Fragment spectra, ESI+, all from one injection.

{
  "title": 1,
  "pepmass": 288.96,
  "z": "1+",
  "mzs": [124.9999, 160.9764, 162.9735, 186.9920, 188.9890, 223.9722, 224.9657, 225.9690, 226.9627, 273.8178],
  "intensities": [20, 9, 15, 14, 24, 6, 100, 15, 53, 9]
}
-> Likely inorganic or metal-containing ion. RT 3.8 min.

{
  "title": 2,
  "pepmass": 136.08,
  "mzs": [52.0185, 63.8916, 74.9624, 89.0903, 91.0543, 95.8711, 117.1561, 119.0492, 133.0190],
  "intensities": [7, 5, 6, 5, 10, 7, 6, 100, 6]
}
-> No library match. Formula: undetermined. RT 4.1 min.

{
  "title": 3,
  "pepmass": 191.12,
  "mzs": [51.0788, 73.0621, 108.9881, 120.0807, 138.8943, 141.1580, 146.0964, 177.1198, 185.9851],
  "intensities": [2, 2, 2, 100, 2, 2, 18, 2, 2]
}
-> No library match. Formula: undetermined. RT 5.8 min.

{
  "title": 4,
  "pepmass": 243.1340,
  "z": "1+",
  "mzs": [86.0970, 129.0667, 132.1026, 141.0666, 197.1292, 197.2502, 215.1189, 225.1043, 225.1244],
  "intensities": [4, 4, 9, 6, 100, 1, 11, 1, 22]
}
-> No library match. Formula: undetermined. RT 5.9 min.

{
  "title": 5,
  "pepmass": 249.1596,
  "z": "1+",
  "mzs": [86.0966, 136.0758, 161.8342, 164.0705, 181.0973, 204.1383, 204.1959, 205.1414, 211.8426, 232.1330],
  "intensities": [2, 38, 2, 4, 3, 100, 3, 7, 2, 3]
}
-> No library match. Formula: undetermined. Low-mass fragments fit 136.0758 C8H10NO+. RT 6.1 min.

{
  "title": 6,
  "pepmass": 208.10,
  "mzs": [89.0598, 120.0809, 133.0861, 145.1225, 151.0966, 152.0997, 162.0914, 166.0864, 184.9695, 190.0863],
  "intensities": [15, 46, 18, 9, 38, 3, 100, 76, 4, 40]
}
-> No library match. Formula: undetermined. Low-mass fragments fit 145.1225 C8H17O2+, 133.0861 C6H13O3+, 89.0598 C4H9O2+. RT 6.9 min.

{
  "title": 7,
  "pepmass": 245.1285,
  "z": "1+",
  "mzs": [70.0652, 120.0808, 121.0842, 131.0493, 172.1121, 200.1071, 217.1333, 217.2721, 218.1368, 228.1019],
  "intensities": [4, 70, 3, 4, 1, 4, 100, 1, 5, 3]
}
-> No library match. Formula: undetermined. Low-mass fragments fit 120.0808 C8H10N+. RT 7.7 min.

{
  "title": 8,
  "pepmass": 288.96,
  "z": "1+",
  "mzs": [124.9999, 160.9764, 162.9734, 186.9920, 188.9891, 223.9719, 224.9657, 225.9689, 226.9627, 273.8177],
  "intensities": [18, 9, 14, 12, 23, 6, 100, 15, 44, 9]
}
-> Likely inorganic or metal-containing ion. RT 45.9 min.

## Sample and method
Study organism: Bacteria
MS platform: LTQ Orbitrap
Material: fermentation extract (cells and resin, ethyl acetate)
Medium: ISP-2 broth with sea salt
Method: LTQ Orbitrap positive mode
Strain: isolate KP030
Project: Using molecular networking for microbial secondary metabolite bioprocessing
